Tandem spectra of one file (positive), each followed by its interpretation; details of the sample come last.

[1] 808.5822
VS [> 70 %]:
146.9817 [C2H5NaO4P+]
S [30–70 %]:
86.0964 [C5H12N+]
M [10–30 %]:
603.5347, 625.5159
W [≤ 10 %]:
57.0703, 67.0544, 69.0699 [C5H9+], 81.0699, 83.0856 [C6H11+], 95.0854 [C7H11+], 97.1014 [C7H13+], 109.1012, 111.1167, 121.1011, 135.1165, 164.9922, 184.0733, 265.2518 [C16H34NaO+], 467.2532 [C23H41NaO6P+], 604.5389, 626.5168
ID: Likely formula C44H84NO8P ([M+Na]+, ion C44H84NNaO8P+). Eluted at 951 s.

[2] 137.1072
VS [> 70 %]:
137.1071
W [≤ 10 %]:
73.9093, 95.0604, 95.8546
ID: Likely formula C8H12N2 ([M+H]+, ion C8H13N2+). Eluted at 952 s.

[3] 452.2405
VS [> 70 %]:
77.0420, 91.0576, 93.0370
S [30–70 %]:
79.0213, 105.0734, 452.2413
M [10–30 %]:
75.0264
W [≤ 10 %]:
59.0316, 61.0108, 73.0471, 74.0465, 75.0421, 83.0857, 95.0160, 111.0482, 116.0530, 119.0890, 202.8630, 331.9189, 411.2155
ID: Tentative formulas, best first: C23H38N3O2S2+, score 0.57. If right, neutral C23H37N3O2S2, [M+H]+. Under C23H38N3O2S2+: fragments: 411.2155 C21H35N2O2S2+, 119.0890 C6H15S+, 116.0530 C5H10NS+, 105.0734 C5H13S+, 95.0160 C2H7O2S+, 93.0370 C3H9OS+, 91.0576 C4H11S+, 83.0857 C6H11+, 79.0213 C2H7OS+, 77.0420 C3H9S+, 75.0264 C3H7S+, 61.0108 C2H5S+. Eluted at 994 s.

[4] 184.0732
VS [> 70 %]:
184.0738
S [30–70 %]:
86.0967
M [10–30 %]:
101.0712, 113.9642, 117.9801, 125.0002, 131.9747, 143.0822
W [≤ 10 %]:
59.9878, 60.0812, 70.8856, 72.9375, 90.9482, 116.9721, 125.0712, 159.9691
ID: Composition C5H15NO4P+; not identified further. Eluted at 936 s.

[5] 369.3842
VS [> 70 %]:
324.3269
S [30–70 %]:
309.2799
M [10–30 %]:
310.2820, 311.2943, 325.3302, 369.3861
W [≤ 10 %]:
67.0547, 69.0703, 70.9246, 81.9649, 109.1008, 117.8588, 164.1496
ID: Likely formula C23H48N2O ([M+H]+, ion C23H49N2O+). Eluted at 993 s.

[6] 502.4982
VS [> 70 %]:
264.2690 [C18H34N+]
M [10–30 %]:
265.2720, 502.4997 [C34H64NO+ precursor]
W [≤ 10 %]:
57.0703, 59.0607, 67.0547, 71.0859, 81.0702, 85.1014, 93.0702 [C7H9+], 95.0857, 97.1014, 121.1016, 135.1169, 198.2220, 256.2643
ID: Probably Cer 34:1;O2, C34H67NO3, as [M+H-2H2O]+. Eluted at 990 s.

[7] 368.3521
VS [> 70 %]:
309.2794 [C20H37O2+]
M [10–30 %]:
310.2832
W [≤ 10 %]:
57.0704 [C4H9+], 69.0703 [C5H9+], 71.0859 [C5H11+], 83.0859 [C6H11+], 84.9246, 141.1224, 161.1322 [C12H17+], 177.9111, 239.2995, 247.0101, 276.9594
ID: A weak lead: FA 18:1 ester of choline, C23H46NO2, [M]+. Eluted at 941 s.

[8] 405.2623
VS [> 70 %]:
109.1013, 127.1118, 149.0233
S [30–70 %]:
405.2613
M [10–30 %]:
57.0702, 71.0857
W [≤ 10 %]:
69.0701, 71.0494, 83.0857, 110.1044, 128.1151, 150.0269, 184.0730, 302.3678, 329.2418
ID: Tentative formulas, best first: C24H37O5+, score 0.41. Eluted at 949 s.

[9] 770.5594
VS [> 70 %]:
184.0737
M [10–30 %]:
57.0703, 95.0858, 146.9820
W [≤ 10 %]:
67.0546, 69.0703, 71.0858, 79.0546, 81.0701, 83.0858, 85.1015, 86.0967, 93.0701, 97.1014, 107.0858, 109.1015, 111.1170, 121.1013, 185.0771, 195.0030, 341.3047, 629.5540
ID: No confident match or formula. Eluted at 997 s.

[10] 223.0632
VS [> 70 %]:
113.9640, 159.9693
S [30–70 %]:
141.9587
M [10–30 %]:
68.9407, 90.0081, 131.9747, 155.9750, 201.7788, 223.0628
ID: Reads as inorganic or metal-containing ion. Eluted at 940 s.

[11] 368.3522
VS [> 70 %]:
309.2794 [C20H37O2+]
S [30–70 %]:
324.3272 [C21H42NO+]
M [10–30 %]:
310.2827
W [≤ 10 %]:
57.0704, 69.0703, 81.9693, 83.0858 [C6H11+], 171.9026, 205.0154, 350.9360, 368.3535 [C23H46NO2+ precursor]
ID: Likely formula C23H46NO2 ([M]+, ion C23H46NO2+). Eluted at 996 s.

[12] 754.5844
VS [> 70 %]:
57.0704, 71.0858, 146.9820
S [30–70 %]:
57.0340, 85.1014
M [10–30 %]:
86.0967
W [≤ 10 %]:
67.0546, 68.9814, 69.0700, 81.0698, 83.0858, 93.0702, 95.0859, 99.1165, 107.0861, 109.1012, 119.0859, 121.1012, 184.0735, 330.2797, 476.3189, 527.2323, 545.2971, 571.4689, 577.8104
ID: Unassigned. Eluted at 992 s.

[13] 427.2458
VS [> 70 %]:
301.1421 [C16H22NaO4+]
S [30–70 %]:
189.0163 [C8H6NaO4+]
M [10–30 %]:
127.1118 [C8H15O+], 171.0054, 203.1281 [C10H19O4+], 427.2468 [C24H36NaO5+ precursor]
W [≤ 10 %]:
57.0340 [C3H5O+], 57.0704, 65.0547, 90.0722, 250.1988, 302.1450, 371.0554
ID: Likely formula C24H36O5 ([M+Na]+, ion C24H36NaO5+). Class: Benzene and substituted derivatives. Eluted at 969 s.
Structure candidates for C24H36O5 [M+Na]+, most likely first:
- 2-O-octanoyl 1-O-octyl benzene-1,2-dicarboxylate, CCCCCCCCOC(=O)c1ccccc1C(=O)OC(=O)CCCCCCC (11%)
- CCCCC(CC)COC(=O)c1ccccc1C(=O)OCC(CC)CCC(C)=O (in silico) (6%)
- something else (83%)

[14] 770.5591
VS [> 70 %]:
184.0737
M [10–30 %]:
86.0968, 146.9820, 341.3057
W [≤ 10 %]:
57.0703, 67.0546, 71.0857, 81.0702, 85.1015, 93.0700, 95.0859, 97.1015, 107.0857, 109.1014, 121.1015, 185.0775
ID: Unknown. Eluted at 957 s.

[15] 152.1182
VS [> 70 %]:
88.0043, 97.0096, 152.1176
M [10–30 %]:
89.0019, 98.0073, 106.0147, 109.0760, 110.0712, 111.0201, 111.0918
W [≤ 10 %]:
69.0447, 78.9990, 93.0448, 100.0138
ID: Best ion formula, uncertain: C8H14N3+. This spectrum alone may not be enough to confirm it. Much of the strong signal is not assigned to this ion. Eluted at 949 s.

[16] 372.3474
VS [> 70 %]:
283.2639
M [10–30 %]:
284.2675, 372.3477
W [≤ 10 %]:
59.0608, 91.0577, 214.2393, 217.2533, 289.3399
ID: Tentative formulas, best first: C22H46NO3+, score 0.17. Eluted at 965 s.

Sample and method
Method: positive mode, data-dependent MS2, Q Exactive
Run type: pooled QC
Project: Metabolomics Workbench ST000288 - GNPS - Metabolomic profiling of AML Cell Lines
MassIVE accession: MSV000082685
